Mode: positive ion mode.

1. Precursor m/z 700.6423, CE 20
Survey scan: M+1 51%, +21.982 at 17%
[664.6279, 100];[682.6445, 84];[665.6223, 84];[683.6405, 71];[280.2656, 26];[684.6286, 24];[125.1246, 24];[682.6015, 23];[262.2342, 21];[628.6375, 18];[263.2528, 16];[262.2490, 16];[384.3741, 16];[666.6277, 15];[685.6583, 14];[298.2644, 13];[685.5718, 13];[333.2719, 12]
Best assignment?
Best ion formula, uncertain: C42H86NO6+. Much of the strong signal is not assigned to this ion. It comes off at 5.1 min.

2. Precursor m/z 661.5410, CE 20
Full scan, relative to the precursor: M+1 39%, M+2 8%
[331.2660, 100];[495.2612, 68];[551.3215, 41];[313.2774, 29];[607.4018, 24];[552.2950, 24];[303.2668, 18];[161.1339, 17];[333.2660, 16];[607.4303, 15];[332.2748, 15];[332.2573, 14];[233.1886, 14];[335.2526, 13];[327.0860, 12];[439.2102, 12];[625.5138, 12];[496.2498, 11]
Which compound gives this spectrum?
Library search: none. No formula scored well. It comes off at 5.2 min.

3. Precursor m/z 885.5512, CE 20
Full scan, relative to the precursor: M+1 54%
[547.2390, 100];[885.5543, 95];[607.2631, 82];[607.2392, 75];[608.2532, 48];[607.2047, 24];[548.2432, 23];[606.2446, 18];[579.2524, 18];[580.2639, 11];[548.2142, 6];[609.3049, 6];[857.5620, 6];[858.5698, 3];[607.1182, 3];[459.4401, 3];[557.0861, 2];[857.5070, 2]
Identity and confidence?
Ion C55H73N4O6+, likely [M+H]+ of C55H72N4O6; structure open. This scan alone may not settle the call. Confidence 0.84. It comes off at 5.4 min.
Ranked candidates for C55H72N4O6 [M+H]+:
  C=CC1=C(C)C2=NC1=CC1=NC(=C(CC)C1=CO)C=c1[nH]c3c(c1C)C(=O)C(C(=O)OC)C=3C1=NC(=C2)C(C)C1CCC(=O)OCC=C(C)CCCC(C)CCCC(C)CCCC(C)C, p=0.30
  C=CC1=C(C)C2=NC1=CC1=NC(=CC3=NC4=C(C5=NC(=C2)C(C)C5CCC(=O)OCC=C(C)CCCC(C)CCCC(C)CCCC(C)C)C(O)(C(=O)OC)C(=O)C4=C3C)C(CC)=C1C, p=0.06
  C=CC1=C2C=C3N=C(C=c4[nH]c5c(c4C)C(=O)C(C(=O)OC)C=5C4=NC(=CC(=N2)C1=CO)C(C)C4CCC(=O)OCC=C(C)CCCC(C)CCCC(C)CCCC(C)C)C(CC)=C3C, p=0.03
  something else, p=0.61
Peak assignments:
  885.5543 = C55H73N4O6+ (precursor)
  857.5620 = C54H73N4O5+
  580.2639 = C36H38NO6+
  579.2524 = C35H35N2O6+
  548.2142 = C33H30N3O5+
  547.2390 = C33H31N4O4+

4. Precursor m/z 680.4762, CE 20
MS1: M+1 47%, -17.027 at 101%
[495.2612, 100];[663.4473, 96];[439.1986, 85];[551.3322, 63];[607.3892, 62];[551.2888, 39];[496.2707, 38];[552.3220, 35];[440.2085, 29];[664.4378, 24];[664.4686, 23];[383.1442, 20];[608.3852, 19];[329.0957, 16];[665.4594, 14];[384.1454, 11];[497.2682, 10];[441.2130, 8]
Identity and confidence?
Best ion formula, uncertain: C42H67NO4P+. Confidence 0.74. It comes off at 5.3 min.
Peak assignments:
  663.4473 = C42H64O4P+
  608.3852 = C37H55NO4P+
  607.3892 = C38H56O4P+
  552.3220 = C33H47NO4P+
  551.3322 = C34H48O4P+
  495.2612 = C30H40O4P+
  383.1442 = C22H24O4P+

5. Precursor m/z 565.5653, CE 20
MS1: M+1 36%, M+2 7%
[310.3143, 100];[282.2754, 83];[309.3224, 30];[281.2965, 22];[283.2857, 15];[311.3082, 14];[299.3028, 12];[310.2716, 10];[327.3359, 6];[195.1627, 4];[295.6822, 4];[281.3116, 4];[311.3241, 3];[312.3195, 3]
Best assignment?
The ion is C36H73N2O2+. This scan alone may not settle the call. Much of the strong signal is not assigned to this ion. It comes off at 5.4 min.

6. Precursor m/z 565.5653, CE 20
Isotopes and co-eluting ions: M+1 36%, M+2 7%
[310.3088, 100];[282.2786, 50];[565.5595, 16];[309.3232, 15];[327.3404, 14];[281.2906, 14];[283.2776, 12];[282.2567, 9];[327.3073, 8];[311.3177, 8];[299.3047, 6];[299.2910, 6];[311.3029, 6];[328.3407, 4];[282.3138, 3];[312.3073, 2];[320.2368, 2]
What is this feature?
Likely N-[2-(hexadecanoylamino)ethyl]octadecanamide, CCCCCCCCCCCCCCCCCC(=O)NCCNC(=O)CCCCCCCCCCCCCCC or a close isomer (C36H72N2O2, [M+H]+). Confidence 0.72. It comes off at 5.4 min.
Ranked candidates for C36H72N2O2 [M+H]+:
  N-[2-(hexadecanoylamino)ethyl]octadecanamide, CCCCCCCCCCCCCCCCCC(=O)NCCNC(=O)CCCCCCCCCCCCCCC, p=0.72
  something else, p=0.28
Peak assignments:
  311.3029 = C19H39N2O+
  310.3088 = C20H40NO+
  299.3047 = C18H39N2O+
  282.2786 = C18H36NO+

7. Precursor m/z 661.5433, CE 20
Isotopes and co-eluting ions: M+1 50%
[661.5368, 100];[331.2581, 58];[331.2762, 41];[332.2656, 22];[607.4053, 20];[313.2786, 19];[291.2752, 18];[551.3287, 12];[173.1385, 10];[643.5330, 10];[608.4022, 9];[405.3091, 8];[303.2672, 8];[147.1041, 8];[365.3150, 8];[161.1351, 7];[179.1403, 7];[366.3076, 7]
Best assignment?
The ion at 331.2762 would be the monomer if this is a proton-bound dimer. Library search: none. No formula scored well. Neutral losses: H2O to 643.5330. It comes off at 5.2 min.

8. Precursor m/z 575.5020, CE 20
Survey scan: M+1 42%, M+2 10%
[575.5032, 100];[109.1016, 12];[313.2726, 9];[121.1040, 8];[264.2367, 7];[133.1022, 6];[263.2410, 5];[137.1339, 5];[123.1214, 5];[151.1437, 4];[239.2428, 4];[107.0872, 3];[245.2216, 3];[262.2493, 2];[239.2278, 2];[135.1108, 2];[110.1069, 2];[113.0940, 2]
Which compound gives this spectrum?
Best ion formula, uncertain: C37H67O4+. It comes off at 5.3 min.

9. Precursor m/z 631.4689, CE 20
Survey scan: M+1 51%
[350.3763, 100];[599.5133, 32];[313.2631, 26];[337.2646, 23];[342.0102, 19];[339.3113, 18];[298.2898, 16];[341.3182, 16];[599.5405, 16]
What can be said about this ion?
The ion is C37H68KO5+. This ion alone may not settle the call. It comes off at 5.2 min.

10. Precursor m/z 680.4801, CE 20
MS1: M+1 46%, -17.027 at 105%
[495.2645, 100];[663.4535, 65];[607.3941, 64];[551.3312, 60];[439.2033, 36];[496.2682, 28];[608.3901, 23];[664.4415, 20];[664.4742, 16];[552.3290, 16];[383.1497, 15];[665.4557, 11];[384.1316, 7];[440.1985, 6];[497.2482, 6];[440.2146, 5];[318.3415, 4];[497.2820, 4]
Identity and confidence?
Best ion formula, uncertain: C42H67NO4P+. Confidence 0.74. It comes off at 5.2 min.
Peak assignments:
  663.4535 = C42H64O4P+
  608.3901 = C37H55NO4P+
  607.3941 = C38H56O4P+
  552.3290 = C33H47NO4P+
  551.3312 = C34H48O4P+
  495.2645 = C30H40O4P+
  440.1985 = C25H31NO4P+
  439.2033 = C26H32O4P+

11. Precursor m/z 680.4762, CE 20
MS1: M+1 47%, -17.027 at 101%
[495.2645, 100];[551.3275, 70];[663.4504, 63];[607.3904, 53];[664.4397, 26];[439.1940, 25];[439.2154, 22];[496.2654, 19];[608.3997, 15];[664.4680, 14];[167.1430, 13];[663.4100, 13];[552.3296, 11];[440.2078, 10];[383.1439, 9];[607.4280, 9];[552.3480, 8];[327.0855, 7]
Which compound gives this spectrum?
[M+NH4]+ of C42H63O4P, probably Tris(2,4-di-tert-butylphenyl)phosphate, CC(C)(C)c1ccc(OP(=O)(Oc2ccc(C(C)(C)C)cc2C(C)(C)C)Oc2ccc(C(C)(C)C)cc2C(C)(C)C)c(C(C)(C)C)c1. Confidence 0.79. It comes off at 5.3 min.
Ranked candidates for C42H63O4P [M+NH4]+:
  Tris(2,4-di-tert-butylphenyl)phosphate, CC(C)(C)c1ccc(OP(=O)(Oc2ccc(C(C)(C)C)cc2C(C)(C)C)Oc2ccc(C(C)(C)C)cc2C(C)(C)C)c(C(C)(C)C)c1, p=0.79
  something else, p=0.21
Peak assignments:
  663.4504 = C42H64O4P+
  607.4280 = C39H60O3P+
  607.3904 = C38H56O4P+
  551.3275 = C34H48O4P+
  495.2645 = C30H40O4P+
  383.1439 = C22H24O4P+
  167.1430 = C11H19O+

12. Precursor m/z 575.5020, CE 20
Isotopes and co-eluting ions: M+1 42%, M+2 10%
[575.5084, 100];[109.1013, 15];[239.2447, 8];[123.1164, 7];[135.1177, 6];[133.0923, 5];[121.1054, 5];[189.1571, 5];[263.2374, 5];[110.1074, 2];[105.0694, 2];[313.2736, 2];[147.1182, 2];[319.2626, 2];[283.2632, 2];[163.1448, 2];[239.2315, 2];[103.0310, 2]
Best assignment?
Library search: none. No formula scored well. Low-mass fragments fit 135.1177 C10H15+, 109.1013 C8H13+. It comes off at 5.3 min.

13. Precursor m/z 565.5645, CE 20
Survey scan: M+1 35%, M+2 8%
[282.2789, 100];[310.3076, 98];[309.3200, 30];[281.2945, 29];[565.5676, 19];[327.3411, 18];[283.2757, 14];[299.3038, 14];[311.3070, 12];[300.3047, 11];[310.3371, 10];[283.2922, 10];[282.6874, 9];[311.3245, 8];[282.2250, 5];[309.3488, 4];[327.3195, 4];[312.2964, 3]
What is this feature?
Likely N-[2-(hexadecanoylamino)ethyl]octadecanamide, CCCCCCCCCCCCCCCCCC(=O)NCCNC(=O)CCCCCCCCCCCCCCC or a close isomer (C36H72N2O2, [M+H]+). Confidence 0.72. It comes off at 5.3 min.
Ranked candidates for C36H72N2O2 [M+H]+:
  N-[2-(hexadecanoylamino)ethyl]octadecanamide, CCCCCCCCCCCCCCCCCC(=O)NCCNC(=O)CCCCCCCCCCCCCCC, p=0.72
  something else, p=0.28
Peak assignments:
  565.5676 = C36H73N2O2+ (precursor)
  311.3070 = C19H39N2O+
  310.3076 = C20H40NO+
  309.3488 = C22H45+
  299.3038 = C18H39N2O+
  283.2757 = C17H35N2O+
  282.2789 = C18H36NO+
  281.2945 = C18H37N2+

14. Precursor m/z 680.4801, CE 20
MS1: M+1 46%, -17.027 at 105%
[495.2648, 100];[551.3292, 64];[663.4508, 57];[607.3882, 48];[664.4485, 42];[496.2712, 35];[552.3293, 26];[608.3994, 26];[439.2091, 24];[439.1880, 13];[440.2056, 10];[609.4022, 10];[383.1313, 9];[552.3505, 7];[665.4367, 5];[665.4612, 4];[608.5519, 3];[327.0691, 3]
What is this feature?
Best ion formula, uncertain: C42H67NO4P+. Confidence 0.86. It comes off at 5.3 min.
Peak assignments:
  664.4485 = C41H63NO4P+
  663.4508 = C42H64O4P+
  607.3882 = C38H56O4P+
  552.3293 = C33H47NO4P+
  551.3292 = C34H48O4P+
  495.2648 = C30H40O4P+

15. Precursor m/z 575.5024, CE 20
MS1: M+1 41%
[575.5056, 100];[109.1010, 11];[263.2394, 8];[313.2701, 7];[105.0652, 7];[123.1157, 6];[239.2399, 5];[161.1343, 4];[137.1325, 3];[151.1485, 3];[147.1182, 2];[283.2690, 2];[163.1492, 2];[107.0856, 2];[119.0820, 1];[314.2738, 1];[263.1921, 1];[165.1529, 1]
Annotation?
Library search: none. No formula scored well. Low-mass fragments fit 163.1492 C12H19+, 151.1485 C11H19+, 107.0856 C8H11+. It comes off at 5.3 min.

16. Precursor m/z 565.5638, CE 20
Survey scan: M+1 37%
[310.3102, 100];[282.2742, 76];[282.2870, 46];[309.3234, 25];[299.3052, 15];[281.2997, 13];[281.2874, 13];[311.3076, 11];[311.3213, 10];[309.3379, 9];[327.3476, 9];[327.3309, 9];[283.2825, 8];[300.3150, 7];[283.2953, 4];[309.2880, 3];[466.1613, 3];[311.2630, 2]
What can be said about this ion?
Tentatively N-[2-(hexadecanoylamino)ethyl]octadecanamide, CCCCCCCCCCCCCCCCCC(=O)NCCNC(=O)CCCCCCCCCCCCCCC or a related isomer (C36H72N2O2, [M+H]+). Confidence 0.64. It comes off at 5.3 min.
Ranked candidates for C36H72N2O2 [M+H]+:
  N-[2-(hexadecanoylamino)ethyl]octadecanamide, CCCCCCCCCCCCCCCCCC(=O)NCCNC(=O)CCCCCCCCCCCCCCC, p=0.64
  something else, p=0.36
Peak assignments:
  311.3076 = C19H39N2O+
  310.3102 = C20H40NO+
  309.3234 = C20H41N2+
  299.3052 = C18H39N2O+

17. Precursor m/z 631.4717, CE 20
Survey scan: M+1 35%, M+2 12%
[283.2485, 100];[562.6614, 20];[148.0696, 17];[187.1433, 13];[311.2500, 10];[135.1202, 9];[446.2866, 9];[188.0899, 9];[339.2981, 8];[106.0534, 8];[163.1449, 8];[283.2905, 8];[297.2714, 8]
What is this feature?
The ion is C37H68KO5+. This ion alone may not settle the call. Much of the strong signal is not assigned to this ion. It comes off at 5.3 min.

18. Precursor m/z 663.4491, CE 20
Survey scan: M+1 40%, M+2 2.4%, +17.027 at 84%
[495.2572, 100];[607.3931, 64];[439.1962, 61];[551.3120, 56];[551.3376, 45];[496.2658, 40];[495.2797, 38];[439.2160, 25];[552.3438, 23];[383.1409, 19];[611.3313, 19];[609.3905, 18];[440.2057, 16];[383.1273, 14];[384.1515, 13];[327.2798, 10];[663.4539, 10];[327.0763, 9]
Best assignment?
The ion is C42H64O4P+. This scan alone may not settle the call. Much of the strong signal is not assigned to this ion. It comes off at 5.2 min.

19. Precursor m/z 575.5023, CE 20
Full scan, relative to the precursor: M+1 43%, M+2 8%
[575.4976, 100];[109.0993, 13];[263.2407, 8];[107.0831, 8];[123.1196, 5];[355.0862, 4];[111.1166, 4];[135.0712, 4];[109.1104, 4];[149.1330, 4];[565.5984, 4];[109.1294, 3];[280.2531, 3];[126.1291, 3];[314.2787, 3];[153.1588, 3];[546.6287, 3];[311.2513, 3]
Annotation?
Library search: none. No formula scored well. Low-mass fragments fit 149.1330 C11H17+, 126.1291 C8H16N+, 111.1166 C8H15+. It comes off at 5.4 min.

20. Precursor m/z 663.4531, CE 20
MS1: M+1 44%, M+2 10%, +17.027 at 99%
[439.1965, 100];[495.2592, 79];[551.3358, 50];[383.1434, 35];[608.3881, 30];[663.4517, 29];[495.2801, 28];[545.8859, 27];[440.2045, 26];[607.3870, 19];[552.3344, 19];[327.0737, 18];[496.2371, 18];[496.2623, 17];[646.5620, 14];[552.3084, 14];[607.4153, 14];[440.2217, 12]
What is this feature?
The ion is C42H64O4P+. Much of the strong signal is not assigned to this ion. It comes off at 5.3 min.

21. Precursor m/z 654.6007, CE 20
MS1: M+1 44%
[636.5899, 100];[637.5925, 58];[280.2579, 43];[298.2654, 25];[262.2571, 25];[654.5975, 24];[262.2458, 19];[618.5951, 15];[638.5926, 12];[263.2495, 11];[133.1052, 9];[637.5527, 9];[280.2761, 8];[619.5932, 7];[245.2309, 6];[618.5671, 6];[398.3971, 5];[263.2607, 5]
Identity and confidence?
Best ion formula, uncertain: C40H80NO5+. This scan alone may not settle the call. Much of the strong signal is not assigned to this ion. It comes off at 5.4 min.

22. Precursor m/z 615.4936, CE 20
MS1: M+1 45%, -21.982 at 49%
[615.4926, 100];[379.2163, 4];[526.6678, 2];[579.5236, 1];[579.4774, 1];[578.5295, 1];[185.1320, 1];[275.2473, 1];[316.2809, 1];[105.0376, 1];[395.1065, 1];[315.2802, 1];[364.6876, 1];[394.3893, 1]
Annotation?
The ion is C37H68NaO5+. This ion alone may not settle the call. It comes off at 5.3 min.

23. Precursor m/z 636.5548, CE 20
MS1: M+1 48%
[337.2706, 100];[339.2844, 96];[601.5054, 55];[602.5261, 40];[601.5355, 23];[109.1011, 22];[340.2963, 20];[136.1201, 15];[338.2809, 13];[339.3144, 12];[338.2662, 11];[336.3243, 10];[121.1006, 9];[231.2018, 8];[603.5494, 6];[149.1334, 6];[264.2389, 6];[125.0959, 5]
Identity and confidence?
Ion C39H74NO5+, likely [M+NH4]+ of C39H70O5; structure open. Class: Glycerolipids. Confidence 0.93. It comes off at 5.3 min.
Peak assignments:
  338.2662 = C20H36NO3+
  337.2706 = C21H37O3+
  336.3243 = C22H42NO+
  149.1334 = C11H17+
  125.0959 = C8H13O+
  121.1006 = C9H13+
  109.1011 = C8H13+

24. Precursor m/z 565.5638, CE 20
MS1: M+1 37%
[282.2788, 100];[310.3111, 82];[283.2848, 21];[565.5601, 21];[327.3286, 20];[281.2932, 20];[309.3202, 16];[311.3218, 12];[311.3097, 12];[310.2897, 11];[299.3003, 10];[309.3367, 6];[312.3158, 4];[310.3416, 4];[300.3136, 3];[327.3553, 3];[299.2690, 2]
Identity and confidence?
Likely N-[2-(hexadecanoylamino)ethyl]octadecanamide, CCCCCCCCCCCCCCCCCC(=O)NCCNC(=O)CCCCCCCCCCCCCCC or a close isomer (C36H72N2O2, [M+H]+). Confidence 0.71. It comes off at 5.3 min.
Ranked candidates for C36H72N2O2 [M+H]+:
  N-[2-(hexadecanoylamino)ethyl]octadecanamide, CCCCCCCCCCCCCCCCCC(=O)NCCNC(=O)CCCCCCCCCCCCCCC, p=0.71
  something else, p=0.29
Peak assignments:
  565.5601 = C36H73N2O2+ (precursor)
  327.3286 = C21H43O2+
  310.3111 = C20H40NO+
  282.2788 = C18H36NO+
  281.2932 = C18H37N2+

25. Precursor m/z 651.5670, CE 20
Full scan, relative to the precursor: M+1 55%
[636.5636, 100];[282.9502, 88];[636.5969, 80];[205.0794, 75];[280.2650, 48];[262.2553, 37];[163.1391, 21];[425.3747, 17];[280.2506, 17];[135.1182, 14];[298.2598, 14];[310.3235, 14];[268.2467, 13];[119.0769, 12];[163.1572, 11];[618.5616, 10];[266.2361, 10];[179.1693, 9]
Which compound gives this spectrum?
Best ion formula, uncertain: C39H75N2O5+. This ion alone may not settle the call. Much of the strong signal is not assigned to this ion. It comes off at 5.3 min.

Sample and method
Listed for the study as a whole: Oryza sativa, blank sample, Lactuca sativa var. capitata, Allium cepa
Instrument: Waters Xevo G2 Q-Tof
Sample: organism: Cucurbita pepo var. melopepo; tissue: fruit storage parenchyma(fruit flesh)
Dataset: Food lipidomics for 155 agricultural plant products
